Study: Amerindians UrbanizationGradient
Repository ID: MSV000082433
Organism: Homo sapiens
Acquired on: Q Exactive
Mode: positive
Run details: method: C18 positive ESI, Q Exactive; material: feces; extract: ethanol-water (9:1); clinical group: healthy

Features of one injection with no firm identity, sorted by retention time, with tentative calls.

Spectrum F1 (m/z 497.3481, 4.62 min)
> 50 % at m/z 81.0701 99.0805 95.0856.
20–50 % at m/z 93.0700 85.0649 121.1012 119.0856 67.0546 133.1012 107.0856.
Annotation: Tentative formulas, best first: C28H49O7+ 0.49. Fragments with one fitting formula: 119.0856 C9H11+, 107.0856 C8H11+, 95.0856 C7H11+, 93.0700 C7H9+, 81.0701 C6H9+, 67.0546 C5H7+.

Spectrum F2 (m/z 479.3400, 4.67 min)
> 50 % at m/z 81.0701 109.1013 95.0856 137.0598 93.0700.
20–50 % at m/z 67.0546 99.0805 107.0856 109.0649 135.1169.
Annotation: C28H47O6+; most likely C28H46O6 as [M+H]+. No structure assigned.
Fragment ions: 67.0546 = C5H7+; 81.0701 = C6H9+; 93.0700 = C7H9+; 95.0856 = C7H11+; 99.0805 = C6H11O+; 107.0856 = C8H11+; 109.0649 = C7H9O+; 109.1013 = C8H13+; 137.0598 = C8H9O2+

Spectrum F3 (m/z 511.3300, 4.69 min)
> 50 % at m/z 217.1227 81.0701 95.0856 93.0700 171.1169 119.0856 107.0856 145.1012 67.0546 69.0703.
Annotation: Tentative composition C28H47O8+. This ion alone may not settle the call.
Fragment ions: 67.0546 = C5H7+; 69.0703 = C5H9+; 81.0701 = C6H9+; 93.0700 = C7H9+; 95.0856 = C7H11+; 107.0856 = C8H11+; 119.0856 = C9H11+; 145.1012 = C11H13+; 171.1169 = C13H15+; 217.1227 = C14H17O2+

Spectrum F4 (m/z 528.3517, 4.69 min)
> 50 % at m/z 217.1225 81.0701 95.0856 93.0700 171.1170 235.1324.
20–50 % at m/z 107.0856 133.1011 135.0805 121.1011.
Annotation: C28H50NO8+; most likely C28H46O8 as [M+NH4]+. No structure assigned.
Fragment ions: 81.0701 = C6H9+; 93.0700 = C7H9+; 95.0856 = C7H11+; 107.0856 = C8H11+; 135.0805 = C9H11O+; 171.1170 = C13H15+; 217.1225 = C14H17O2+; 235.1324 = C14H19O3+

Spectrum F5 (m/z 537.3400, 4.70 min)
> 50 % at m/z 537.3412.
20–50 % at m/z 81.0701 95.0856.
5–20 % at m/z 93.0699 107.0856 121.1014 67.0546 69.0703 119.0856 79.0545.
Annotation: Tentative composition C30H49O8+.
Fragment ions: 67.0546 = C5H7+; 69.0703 = C5H9+; 79.0545 = C6H7+; 81.0701 = C6H9+; 93.0699 = C7H9+; 95.0856 = C7H11+; 107.0856 = C8H11+; 119.0856 = C9H11+; 537.3412 = C30H49O8+ precursor
Possible structures for C30H48O8 [M+H]+ (probability): Pladienolide B, CCC(O)C(C)C1OC1CC(C)C=CC=C(C)C1OC(=O)CC(O)CCC(C)(O)C(OC(C)=O)C=CC1C, p=32%; CCC(O)C(C)C1OC1CC(C)C=CC=C(C)C1OC(=O)CC(O)CCC(C)(O)C(CC(=O)O)C=CC1C, p=4%; none of these, p=64%

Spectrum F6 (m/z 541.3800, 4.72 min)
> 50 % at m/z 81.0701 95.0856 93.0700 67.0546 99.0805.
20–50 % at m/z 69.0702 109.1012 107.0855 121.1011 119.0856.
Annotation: Tentative formulas, best first: C34H54O3P+ 0.08. Fragments with one fitting formula: 119.0856 C9H11+, 109.1012 C8H13+, 107.0855 C8H11+, 95.0856 C7H11+, 93.0700 C7H9+, 81.0701 C6H9+, 69.0702 C5H9+, 67.0546 C5H7+.

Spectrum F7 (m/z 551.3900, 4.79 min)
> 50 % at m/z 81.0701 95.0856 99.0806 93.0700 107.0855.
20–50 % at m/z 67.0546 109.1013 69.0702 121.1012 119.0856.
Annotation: Tentative composition C32H55O7+. This ion alone may not settle the call.
Fragment ions: 67.0546 = C5H7+; 69.0702 = C5H9+; 81.0701 = C6H9+; 93.0700 = C7H9+; 95.0856 = C7H11+; 99.0806 = C6H11O+; 107.0855 = C8H11+; 109.1013 = C8H13+; 119.0856 = C9H11+

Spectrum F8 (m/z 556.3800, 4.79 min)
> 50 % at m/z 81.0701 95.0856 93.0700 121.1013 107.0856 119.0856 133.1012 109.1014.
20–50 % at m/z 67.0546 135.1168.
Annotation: C30H54NO8+; most likely C30H50O8 as [M+NH4]+. No structure assigned.
Fragment ions: 67.0546 = C5H7+; 81.0701 = C6H9+; 93.0700 = C7H9+; 95.0856 = C7H11+; 107.0856 = C8H11+; 109.1014 = C8H13+; 119.0856 = C9H11+
Possible structures for C30H50O8 [M+NH4]+ (probability): CCC(O)C(C)C1OC1CC(C)C=CC=C(C)C1OC(=O)CC(O)CCC(C)(O)C(OC(C)=O)CCC1C, p=9%; 5-O-mycarosyltylactone, CCC1CC(C)C(=O)C=CC(C)=CC(C)C(CC)OC(=O)CC(O)C(C)C1OC1CC(C)(O)C(O)C(C)O1, p=4%; none of these, p=87%

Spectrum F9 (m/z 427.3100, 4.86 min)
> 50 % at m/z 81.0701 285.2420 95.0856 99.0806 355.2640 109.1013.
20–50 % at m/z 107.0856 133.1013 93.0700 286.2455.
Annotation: Fragments with one fitting formula: 109.1013 C8H13+, 107.0856 C8H11+, 95.0856 C7H11+, 93.0700 C7H9+, 81.0701 C6H9+.

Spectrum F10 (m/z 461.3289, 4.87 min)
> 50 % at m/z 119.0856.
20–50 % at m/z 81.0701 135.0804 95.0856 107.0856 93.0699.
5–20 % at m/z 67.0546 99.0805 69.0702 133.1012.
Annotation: Tentative composition C28H45O5+. This scan alone may not settle the call.
Fragment ions: 67.0546 = C5H7+; 69.0702 = C5H9+; 81.0701 = C6H9+; 93.0699 = C7H9+; 95.0856 = C7H11+; 99.0805 = C6H11O+; 107.0856 = C8H11+; 119.0856 = C9H11+; 135.0804 = C9H11O+

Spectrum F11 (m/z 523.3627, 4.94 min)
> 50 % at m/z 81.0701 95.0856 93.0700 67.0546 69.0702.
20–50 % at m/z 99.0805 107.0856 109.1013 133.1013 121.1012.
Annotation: Fragments with one fitting formula: 109.1013 C8H13+, 107.0856 C8H11+, 95.0856 C7H11+, 93.0700 C7H9+, 81.0701 C6H9+, 69.0702 C5H9+, 67.0546 C5H7+.

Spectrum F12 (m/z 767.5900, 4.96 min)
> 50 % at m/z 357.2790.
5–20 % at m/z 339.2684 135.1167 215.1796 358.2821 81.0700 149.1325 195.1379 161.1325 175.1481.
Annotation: Fragments with one fitting formula: 161.1325 C12H17+, 149.1325 C11H17+, 81.0700 C6H9+.

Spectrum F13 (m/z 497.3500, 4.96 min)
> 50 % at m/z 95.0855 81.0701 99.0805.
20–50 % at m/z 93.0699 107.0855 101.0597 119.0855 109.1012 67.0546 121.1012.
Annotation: Fragments with one fitting formula: 119.0855 C9H11+, 109.1012 C8H13+, 107.0855 C8H11+, 95.0855 C7H11+, 93.0699 C7H9+, 81.0701 C6H9+, 67.0546 C5H7+.

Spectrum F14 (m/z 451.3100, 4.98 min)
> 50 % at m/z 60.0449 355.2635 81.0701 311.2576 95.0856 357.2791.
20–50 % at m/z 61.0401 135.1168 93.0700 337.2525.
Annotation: Fragments with one fitting formula: 95.0856 C7H11+, 93.0700 C7H9+, 81.0701 C6H9+, 60.0449 C2H6NO+.

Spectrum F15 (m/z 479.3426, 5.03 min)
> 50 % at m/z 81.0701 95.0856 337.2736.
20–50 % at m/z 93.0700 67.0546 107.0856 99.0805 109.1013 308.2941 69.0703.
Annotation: Fragments with one fitting formula: 109.1013 C8H13+, 107.0856 C8H11+, 95.0856 C7H11+, 93.0700 C7H9+, 81.0701 C6H9+, 69.0703 C5H9+, 67.0546 C5H7+.

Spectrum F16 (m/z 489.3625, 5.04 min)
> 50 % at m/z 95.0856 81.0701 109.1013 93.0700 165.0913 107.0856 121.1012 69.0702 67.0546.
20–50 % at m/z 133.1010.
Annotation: Tentative formulas, best first: C24H49N4O6+ 0.17. Fragments with one fitting formula: 109.1013 C8H13+, 107.0856 C8H11+, 95.0856 C7H11+, 93.0700 C7H9+, 81.0701 C6H9+, 69.0702 C5H9+, 67.0546 C5H7+.

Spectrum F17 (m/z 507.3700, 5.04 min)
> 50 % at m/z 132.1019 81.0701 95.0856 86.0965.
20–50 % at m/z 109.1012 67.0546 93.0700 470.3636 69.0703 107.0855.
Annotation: Fragments with one fitting formula: 109.1012 C8H13+, 107.0855 C8H11+, 95.0856 C7H11+, 93.0700 C7H9+, 86.0965 C5H12N+, 81.0701 C6H9+, 69.0703 C5H9+, 67.0546 C5H7+. Possible markers: 86.0965 (leucine or isoleucine immonium).

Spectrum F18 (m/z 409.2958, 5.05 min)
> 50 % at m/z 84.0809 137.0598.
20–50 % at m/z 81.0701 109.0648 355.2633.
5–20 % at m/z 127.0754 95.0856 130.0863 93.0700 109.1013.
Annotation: Mass differences fit 3 H2O to 355.2633. Fragments with one fitting formula: 109.1013 C8H13+, 95.0856 C7H11+, 93.0700 C7H9+, 84.0809 C5H10N+, 81.0701 C6H9+. Possible markers: 84.0809 (lysine or pipecolate immonium).

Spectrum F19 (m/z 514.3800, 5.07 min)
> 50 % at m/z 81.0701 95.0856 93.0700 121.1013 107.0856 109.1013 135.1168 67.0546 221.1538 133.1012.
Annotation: Fragments with one fitting formula: 109.1013 C8H13+, 107.0856 C8H11+, 95.0856 C7H11+, 93.0700 C7H9+, 81.0701 C6H9+, 67.0546 C5H7+.

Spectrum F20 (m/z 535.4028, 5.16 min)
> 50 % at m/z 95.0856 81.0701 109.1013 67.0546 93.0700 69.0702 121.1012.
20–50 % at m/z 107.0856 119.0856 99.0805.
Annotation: C32H55O6+; most likely C32H54O6 as [M+H]+. No structure assigned.
Fragment ions: 67.0546 = C5H7+; 69.0702 = C5H9+; 81.0701 = C6H9+; 93.0700 = C7H9+; 95.0856 = C7H11+; 99.0805 = C6H11O+; 107.0856 = C8H11+; 109.1013 = C8H13+; 119.0856 = C9H11+
Possible structures for C32H54O6 [M+H]+ (probability): C=CC=CC(C)C1OC(=O)CCC=CC(C)C(O)CC(O)C=CC(C)C(O)C(C)CC(C)CCC(O)C1C, p=21%; C=CC=CC(C)C(O)C(C)C1CCC(C)CC(C)C(O)C(C)C=CC(O)CC(O)C(C)C=CCCC(=O)O1, p=3%; none of these, p=76%

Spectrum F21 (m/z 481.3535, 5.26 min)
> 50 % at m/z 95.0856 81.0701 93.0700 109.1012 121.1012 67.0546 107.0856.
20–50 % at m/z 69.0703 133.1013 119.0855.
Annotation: C28H49O6+; most likely C28H48O6 as [M+H]+. No structure assigned.
Fragment ions: 67.0546 = C5H7+; 69.0703 = C5H9+; 81.0701 = C6H9+; 93.0700 = C7H9+; 95.0856 = C7H11+; 107.0856 = C8H11+; 109.1012 = C8H13+; 119.0855 = C9H11+
Possible structures for C28H48O6 [M+H]+ (probability): Brassinolide, CC(C)C(C)C(O)C(O)C(C)C1CCC2C3COC(=O)C4CC(O)C(O)CC4(C)C3CCC12C, p=6%; CC1C=C(CCCCCCCCCCCCC(O)C2CCC(C3CCC(C(C)O)O3)O2)C(=O)O1, p=4%; none of these, p=90%

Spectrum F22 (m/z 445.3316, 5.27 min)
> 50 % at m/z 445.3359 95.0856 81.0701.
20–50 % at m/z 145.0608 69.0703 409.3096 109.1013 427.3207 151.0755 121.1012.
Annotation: Mass differences fit H2O to 427.3207, 2 H2O to 409.3096. Fragments with one fitting formula: 109.1013 C8H13+, 95.0856 C7H11+, 81.0701 C6H9+, 69.0703 C5H9+.

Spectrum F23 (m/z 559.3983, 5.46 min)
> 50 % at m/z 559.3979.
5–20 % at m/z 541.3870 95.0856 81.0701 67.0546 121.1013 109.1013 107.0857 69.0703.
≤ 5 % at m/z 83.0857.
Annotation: Tentative composition C32H56NaO6+.
Fragment ions: 67.0546 = C5H7+; 69.0703 = C5H9+; 81.0701 = C6H9+; 83.0857 = C6H11+; 95.0856 = C7H11+; 107.0857 = C8H11+; 109.1013 = C8H13+; 541.3870 = C32H54NaO5+ (loss of H2O); 559.3979 = C32H56NaO6+ precursor

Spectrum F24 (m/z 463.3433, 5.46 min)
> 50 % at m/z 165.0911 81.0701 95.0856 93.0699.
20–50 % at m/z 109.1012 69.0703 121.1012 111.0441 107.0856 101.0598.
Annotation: Tentative composition C28H47O5+. This scan alone may not settle the call.
Fragment ions: 69.0703 = C5H9+; 81.0701 = C6H9+; 93.0699 = C7H9+; 95.0856 = C7H11+; 101.0598 = C5H9O2+; 107.0856 = C8H11+; 109.1012 = C8H13+; 111.0441 = C6H7O2+; 165.0911 = C10H13O2+

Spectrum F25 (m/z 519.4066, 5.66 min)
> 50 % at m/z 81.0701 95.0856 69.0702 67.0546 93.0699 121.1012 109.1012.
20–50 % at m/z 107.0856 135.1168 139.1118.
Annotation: Tentative composition C32H55O5+. This scan alone may not settle the call.
Fragment ions: 67.0546 = C5H7+; 69.0702 = C5H9+; 81.0701 = C6H9+; 93.0699 = C7H9+; 95.0856 = C7H11+; 107.0856 = C8H11+; 109.1012 = C8H13+; 139.1118 = C9H15O+

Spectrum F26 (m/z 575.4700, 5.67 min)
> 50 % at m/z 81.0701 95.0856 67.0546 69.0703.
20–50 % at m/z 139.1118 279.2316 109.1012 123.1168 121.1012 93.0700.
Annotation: Tentative composition C36H63O5+.
Fragment ions: 67.0546 = C5H7+; 69.0703 = C5H9+; 81.0701 = C6H9+; 93.0700 = C7H9+; 95.0856 = C7H11+; 109.1012 = C8H13+; 123.1168 = C9H15+; 139.1118 = C9H15O+; 279.2316 = C18H31O2+

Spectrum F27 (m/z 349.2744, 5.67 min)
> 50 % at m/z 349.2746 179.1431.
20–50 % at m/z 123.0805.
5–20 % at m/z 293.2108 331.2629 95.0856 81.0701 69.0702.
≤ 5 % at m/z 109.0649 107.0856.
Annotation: [M+H]+ of C22H36O3; a weak lead is 12,15-Epoxy-13,14-dimethyleicosa-10,12,14-trienoic acid, CCCCCc1oc(C=CCCCCCCCCC(=O)O)c(C)c1C or something close to it.
Fragment ions: 69.0702 = C5H9+; 81.0701 = C6H9+; 95.0856 = C7H11+; 107.0856 = C8H11+; 109.0649 = C7H9O+; 123.0805 = C8H11O+; 179.1431 = C12H19O+; 293.2108 = C18H29O3+ (loss of C4H8); 331.2629 = C22H35O2+ (loss of H2O); 349.2746 = C22H37O3+ precursor
Possible structures for C22H36O3 [M+H]+ (probability): 12,15-Epoxy-13,14-dimethyleicosa-10,12,14-trienoic acid, CCCCCc1oc(C=CCCCCCCCCC(=O)O)c(C)c1C, p=53%; none of these, p=47%

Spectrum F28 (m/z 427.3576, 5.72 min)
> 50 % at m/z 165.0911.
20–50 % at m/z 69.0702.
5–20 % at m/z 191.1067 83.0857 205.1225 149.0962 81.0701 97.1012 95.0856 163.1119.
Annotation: [M+H]+ of C29H46O2; a weak lead is CC(C)=CCCC(C)=CCCC(C)CCCC1(C)CCc2c(C)c(O)c(C)c(C)c2O1 or something close to it. Class: Prenol lipids.
Fragment ions: 69.0702 = C5H9+; 81.0701 = C6H9+; 83.0857 = C6H11+; 95.0856 = C7H11+; 97.1012 = C7H13+; 149.0962 = C10H13O+; 163.1119 = C11H15O+; 165.0911 = C10H13O2+; 191.1067 = C12H15O2+; 205.1225 = C13H17O2+
Possible structures for C29H46O2 [M+H]+ (probability): CC(C)=CCCC(C)=CCCC(C)CCCC1(C)CCc2c(C)c(O)c(C)c(C)c2O1, p=48%; none of these, p=52%

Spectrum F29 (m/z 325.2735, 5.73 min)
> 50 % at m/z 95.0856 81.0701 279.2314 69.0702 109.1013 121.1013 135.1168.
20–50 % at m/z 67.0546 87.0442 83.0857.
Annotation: C20H37O3+; most likely C20H36O3 as [M+H]+. No structure assigned. Class: Fatty Acyls.
Fragment ions: 67.0546 = C5H7+; 69.0702 = C5H9+; 81.0701 = C6H9+; 83.0857 = C6H11+; 87.0442 = C4H7O2+; 95.0856 = C7H11+; 109.1013 = C8H13+; 279.2314 = C18H31O2+ (loss of C2H6O)

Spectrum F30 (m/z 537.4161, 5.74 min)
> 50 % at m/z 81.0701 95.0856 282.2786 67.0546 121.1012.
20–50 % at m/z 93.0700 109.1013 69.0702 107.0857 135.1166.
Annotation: Fragments with one fitting formula: 109.1013 C8H13+, 107.0857 C8H11+, 95.0856 C7H11+, 93.0700 C7H9+, 81.0701 C6H9+, 69.0702 C5H9+, 67.0546 C5H7+.

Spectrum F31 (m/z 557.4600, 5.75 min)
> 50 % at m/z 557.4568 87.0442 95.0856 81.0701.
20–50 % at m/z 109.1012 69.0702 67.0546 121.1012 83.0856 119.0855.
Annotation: Tentative composition C36H61O4+. This scan alone may not settle the call.
Fragment ions: 67.0546 = C5H7+; 69.0702 = C5H9+; 81.0701 = C6H9+; 83.0856 = C6H11+; 87.0442 = C4H7O2+; 95.0856 = C7H11+; 109.1012 = C8H13+; 119.0855 = C9H11+; 557.4568 = C36H61O4+ precursor

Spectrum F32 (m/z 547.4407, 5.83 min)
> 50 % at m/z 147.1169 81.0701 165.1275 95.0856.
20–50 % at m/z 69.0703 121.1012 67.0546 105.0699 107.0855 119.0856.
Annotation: Fragments with one fitting formula: 147.1169 C11H15+, 119.0856 C9H11+, 107.0855 C8H11+, 105.0699 C8H9+, 95.0856 C7H11+, 81.0701 C6H9+, 69.0703 C5H9+, 67.0546 C5H7+.

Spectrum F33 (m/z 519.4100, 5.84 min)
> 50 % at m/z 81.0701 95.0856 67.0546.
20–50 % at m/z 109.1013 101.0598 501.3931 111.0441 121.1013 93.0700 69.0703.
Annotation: Tentative formulas, best first: C26H55N4O6+ 0.12. Fragments with one fitting formula: 109.1013 C8H13+, 95.0856 C7H11+, 93.0700 C7H9+, 81.0701 C6H9+, 69.0703 C5H9+, 67.0546 C5H7+.

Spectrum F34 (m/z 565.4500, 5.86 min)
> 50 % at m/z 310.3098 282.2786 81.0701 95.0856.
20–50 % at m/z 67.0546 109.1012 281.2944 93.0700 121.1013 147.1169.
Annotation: Fragments with one fitting formula: 147.1169 C11H15+, 109.1012 C8H13+, 95.0856 C7H11+, 93.0700 C7H9+, 81.0701 C6H9+, 67.0546 C5H7+.
